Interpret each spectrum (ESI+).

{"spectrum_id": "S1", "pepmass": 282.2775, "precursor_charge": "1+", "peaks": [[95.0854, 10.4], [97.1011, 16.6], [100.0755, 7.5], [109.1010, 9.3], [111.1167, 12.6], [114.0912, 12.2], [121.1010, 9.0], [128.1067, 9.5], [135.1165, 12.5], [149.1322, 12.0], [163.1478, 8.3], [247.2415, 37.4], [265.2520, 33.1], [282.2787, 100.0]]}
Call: A weak lead: FA 18:1 amide, C18H35NO, [M+H]+. Estimated probability 0.53. Observed at 51.0 min.

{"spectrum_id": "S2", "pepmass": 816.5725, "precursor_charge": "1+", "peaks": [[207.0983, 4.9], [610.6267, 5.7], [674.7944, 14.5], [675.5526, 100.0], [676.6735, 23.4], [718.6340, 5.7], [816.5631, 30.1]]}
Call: Best ion formula, uncertain: C44H83NO10P+. This scan alone may not settle the call. Estimated probability 0.70. Observed at 51.1 min.

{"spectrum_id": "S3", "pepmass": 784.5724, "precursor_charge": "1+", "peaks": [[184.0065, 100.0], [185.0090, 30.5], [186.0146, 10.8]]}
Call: Best ion formula, uncertain: C44H81NO8P+. The selected precursor is its M+2 isotope peak. Estimated probability 0.64. Observed at 51.2 min.

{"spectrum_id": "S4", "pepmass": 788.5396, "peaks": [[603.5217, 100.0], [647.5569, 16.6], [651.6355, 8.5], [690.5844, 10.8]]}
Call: Best ion formula, uncertain: C42H79NO10P+. Estimated probability 0.82. Observed at 51.3 min.

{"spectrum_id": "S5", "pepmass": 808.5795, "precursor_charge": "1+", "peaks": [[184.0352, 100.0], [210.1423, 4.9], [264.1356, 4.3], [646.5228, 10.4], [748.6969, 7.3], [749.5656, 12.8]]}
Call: Best ion formula, uncertain: C46H83NO8P+. This scan alone may not settle the call. Estimated probability 0.70. Observed at 51.8 min.

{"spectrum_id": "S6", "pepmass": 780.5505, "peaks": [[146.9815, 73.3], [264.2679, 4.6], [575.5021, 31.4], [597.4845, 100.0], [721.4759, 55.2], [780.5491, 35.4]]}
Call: Likely formula C42H80NO8P ([M+Na]+, ion C42H80NNaO8P+). Estimated probability 0.83. Observed at 51.8 min.

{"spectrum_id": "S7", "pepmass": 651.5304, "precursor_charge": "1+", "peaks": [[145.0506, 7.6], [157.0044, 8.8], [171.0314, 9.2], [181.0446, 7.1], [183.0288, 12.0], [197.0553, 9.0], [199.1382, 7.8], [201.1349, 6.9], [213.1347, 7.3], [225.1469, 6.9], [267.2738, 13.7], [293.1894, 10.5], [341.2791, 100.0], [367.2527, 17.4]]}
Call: Composition C43H71O4+; not identified further. This scan alone may not settle the call. Much of the strong signal is not assigned to this ion. Observed at 51.8 min.

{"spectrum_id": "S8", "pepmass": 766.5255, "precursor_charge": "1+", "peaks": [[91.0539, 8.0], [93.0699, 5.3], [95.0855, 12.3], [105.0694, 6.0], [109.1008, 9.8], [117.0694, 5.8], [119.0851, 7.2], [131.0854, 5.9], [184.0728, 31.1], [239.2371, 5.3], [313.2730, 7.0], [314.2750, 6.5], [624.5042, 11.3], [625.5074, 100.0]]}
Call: Best ion formula, uncertain: C43H75NO8P+. The selected precursor is its M+2 isotope peak. Estimated probability 0.73. Observed at 51.9 min.

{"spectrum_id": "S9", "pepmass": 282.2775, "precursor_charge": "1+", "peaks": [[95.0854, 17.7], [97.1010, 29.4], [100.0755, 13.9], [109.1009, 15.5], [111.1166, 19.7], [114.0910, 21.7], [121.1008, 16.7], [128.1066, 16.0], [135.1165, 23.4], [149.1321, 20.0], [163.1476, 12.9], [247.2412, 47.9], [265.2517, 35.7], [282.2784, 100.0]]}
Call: A weak lead: FA 18:1 amide, C18H35NO, [M+H]+. Estimated probability 0.53. Observed at 52.1 min.

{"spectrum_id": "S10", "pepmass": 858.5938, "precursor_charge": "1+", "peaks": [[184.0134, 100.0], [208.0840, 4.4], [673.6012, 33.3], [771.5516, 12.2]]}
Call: Best ion formula, uncertain: C50H85NO8P+. This scan alone may not settle the call. Estimated probability 0.64. Observed at 52.1 min.

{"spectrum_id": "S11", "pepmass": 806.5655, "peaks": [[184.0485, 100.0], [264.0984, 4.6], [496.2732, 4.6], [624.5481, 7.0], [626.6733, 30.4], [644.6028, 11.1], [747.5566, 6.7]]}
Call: Best ion formula, uncertain: C46H81NO8P+. Estimated probability 0.71. Observed at 52.2 min.

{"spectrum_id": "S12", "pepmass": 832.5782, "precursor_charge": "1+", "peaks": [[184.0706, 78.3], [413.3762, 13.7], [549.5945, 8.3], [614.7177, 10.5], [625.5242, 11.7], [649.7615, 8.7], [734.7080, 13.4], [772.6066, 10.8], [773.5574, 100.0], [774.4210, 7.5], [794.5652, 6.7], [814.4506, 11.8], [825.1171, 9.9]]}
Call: Best ion formula, uncertain: C48H83NO8P+. This scan alone may not settle the call. Much of the strong signal is not assigned to this ion. Observed at 52.3 min.

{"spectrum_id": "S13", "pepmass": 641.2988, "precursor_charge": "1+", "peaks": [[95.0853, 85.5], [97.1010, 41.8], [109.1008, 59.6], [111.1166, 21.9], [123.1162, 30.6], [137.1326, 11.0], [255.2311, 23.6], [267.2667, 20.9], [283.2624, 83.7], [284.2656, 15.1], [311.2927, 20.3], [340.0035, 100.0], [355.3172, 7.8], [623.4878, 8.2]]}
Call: Fragments with one fitting formula: 109.1008 C8H13+, 97.1010 C7H13+, 95.0853 C7H11+. Observed at 52.3 min.

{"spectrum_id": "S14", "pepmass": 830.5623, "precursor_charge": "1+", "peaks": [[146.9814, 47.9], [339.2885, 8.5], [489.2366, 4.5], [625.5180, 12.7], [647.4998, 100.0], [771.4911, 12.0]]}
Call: Likely formula C46H82NO8P ([M+Na]+, ion C46H82NNaO8P+). Estimated probability 0.78. Observed at 52.3 min.

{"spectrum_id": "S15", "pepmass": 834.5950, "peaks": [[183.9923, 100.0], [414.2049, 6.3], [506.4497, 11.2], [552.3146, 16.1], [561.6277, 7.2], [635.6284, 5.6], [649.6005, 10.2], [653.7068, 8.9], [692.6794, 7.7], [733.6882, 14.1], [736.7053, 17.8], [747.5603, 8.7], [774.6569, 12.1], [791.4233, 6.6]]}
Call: A weak lead: PC 40:6, C48H84NO8P, [M+H]+. This scan alone may not settle the call. Estimated probability 0.69. Observed at 52.5 min.

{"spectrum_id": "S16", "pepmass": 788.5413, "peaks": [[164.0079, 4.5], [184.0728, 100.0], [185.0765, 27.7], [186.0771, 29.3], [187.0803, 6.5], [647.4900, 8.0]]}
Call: Likely the lipid PS 36:2 (C42H78NO10P, [M+H]+). Estimated probability 0.90. Observed at 52.5 min.

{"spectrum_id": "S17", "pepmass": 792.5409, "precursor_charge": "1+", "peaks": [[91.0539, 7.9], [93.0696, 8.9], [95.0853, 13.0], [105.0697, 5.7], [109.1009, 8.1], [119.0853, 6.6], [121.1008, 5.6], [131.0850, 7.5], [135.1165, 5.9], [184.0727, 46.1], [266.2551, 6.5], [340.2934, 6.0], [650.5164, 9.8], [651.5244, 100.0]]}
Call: Losses from the precursor: C2H8NO4P to 651.5244. Fragments with one fitting formula: 109.1009 C8H13+, 95.0853 C7H11+, 93.0696 C7H9+. Observed at 52.5 min.

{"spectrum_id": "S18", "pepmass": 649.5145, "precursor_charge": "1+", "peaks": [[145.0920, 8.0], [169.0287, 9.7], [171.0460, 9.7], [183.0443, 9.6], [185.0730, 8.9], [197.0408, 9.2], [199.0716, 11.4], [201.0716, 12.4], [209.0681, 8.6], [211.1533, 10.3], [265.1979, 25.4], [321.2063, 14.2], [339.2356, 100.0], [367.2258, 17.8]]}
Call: Best ion formula, uncertain: C43H69O4+. This scan alone may not settle the call. Much of the strong signal is not assigned to this ion. Observed at 52.5 min.

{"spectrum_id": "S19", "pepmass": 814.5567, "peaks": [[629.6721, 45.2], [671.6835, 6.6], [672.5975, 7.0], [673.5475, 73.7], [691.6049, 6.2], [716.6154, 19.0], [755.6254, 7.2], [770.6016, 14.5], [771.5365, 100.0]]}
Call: Best ion formula, uncertain: C44H81NO10P+. Observed at 52.7 min.

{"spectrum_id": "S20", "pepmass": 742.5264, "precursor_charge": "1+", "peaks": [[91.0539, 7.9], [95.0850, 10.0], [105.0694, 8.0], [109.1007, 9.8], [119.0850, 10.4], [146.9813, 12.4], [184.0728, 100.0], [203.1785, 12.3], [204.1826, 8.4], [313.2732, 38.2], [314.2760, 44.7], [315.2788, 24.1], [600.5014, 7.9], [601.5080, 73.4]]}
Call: Losses from the precursor: C2H8NO4P to 601.5080. Fragments with one fitting formula: 119.0850 C9H11+, 109.1007 C8H13+, 95.0850 C7H11+. Observed at 52.8 min.

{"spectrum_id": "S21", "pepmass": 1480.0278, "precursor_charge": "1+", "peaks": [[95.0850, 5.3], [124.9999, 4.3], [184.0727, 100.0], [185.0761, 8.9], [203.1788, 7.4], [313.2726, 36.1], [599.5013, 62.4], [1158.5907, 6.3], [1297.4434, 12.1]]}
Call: Likely the lipid PE 36:4 (C41H74NO8P, [2M+H]+). This ion alone may not settle the call. Estimated probability 0.86. Observed at 52.8 min.

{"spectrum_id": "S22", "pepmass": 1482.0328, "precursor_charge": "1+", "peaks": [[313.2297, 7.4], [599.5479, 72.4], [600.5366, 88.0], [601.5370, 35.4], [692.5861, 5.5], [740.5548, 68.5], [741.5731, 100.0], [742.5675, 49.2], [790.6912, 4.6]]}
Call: Best ion formula, uncertain: C83H151O17P2+. This scan alone may not settle the call. Much of the strong signal is not assigned to this ion. Observed at 52.9 min.

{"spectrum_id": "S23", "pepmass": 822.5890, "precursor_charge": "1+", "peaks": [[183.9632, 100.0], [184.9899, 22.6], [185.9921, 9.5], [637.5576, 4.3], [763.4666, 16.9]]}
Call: Best ion formula, uncertain: C47H83NO8P+. Observed at 52.9 min.

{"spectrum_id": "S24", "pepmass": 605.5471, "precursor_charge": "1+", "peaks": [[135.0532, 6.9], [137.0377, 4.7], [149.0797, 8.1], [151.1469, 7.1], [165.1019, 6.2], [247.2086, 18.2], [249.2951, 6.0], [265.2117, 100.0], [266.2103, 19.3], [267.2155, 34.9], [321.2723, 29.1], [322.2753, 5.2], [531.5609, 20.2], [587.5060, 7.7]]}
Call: Composition C39H73O4+; not identified further. This scan alone may not settle the call. Observed at 52.9 min.

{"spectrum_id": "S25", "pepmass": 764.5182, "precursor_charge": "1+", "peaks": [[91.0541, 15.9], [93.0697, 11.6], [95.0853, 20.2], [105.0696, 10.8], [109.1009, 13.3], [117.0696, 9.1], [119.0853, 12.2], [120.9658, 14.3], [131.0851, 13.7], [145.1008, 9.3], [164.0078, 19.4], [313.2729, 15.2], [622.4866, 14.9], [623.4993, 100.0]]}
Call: Composition C43H75NO8P+; not identified further. Observed at 53.0 min.

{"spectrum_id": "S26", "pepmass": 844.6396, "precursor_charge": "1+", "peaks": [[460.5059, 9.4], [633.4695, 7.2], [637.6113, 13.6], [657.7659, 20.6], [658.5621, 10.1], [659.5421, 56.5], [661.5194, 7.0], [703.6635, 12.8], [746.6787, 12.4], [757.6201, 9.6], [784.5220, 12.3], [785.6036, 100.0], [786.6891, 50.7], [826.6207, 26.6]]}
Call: Best ion formula, uncertain: C47H91NO9P+. This scan alone may not settle the call. Observed at 53.1 min.

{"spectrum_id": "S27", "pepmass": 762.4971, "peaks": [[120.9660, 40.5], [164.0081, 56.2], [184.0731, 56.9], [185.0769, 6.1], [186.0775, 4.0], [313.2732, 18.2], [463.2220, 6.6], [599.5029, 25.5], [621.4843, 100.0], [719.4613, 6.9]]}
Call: Best ion formula, uncertain: C41H74NNaO8P+. Estimated probability 0.74. Observed at 53.1 min.

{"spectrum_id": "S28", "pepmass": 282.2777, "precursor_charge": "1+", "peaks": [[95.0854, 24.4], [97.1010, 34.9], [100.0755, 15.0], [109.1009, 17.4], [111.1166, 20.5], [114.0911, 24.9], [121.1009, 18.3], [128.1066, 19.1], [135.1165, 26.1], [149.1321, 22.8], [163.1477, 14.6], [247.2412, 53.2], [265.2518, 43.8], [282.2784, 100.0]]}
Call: A weak lead: FA 18:1 amide, C18H35NO, [M+H]+. Estimated probability 0.53. Observed at 53.2 min.

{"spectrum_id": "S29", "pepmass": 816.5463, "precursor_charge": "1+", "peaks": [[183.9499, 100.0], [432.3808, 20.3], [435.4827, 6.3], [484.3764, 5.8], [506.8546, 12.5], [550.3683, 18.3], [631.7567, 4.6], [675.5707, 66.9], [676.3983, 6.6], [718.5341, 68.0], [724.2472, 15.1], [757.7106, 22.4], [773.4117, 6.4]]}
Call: Best ion formula, uncertain: C47H79NO8P+. This scan alone may not settle the call. Observed at 53.2 min.

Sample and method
Organism: Mus musculus
Instrument: LTQ Orbitrap Velos
Strain: C57BL/6J
Material: brain cortex
Extract: MPLEx chloroform/methanol, lipid phase
Time: 2 days
Treatment: West Nile virus E218A mutant
Method: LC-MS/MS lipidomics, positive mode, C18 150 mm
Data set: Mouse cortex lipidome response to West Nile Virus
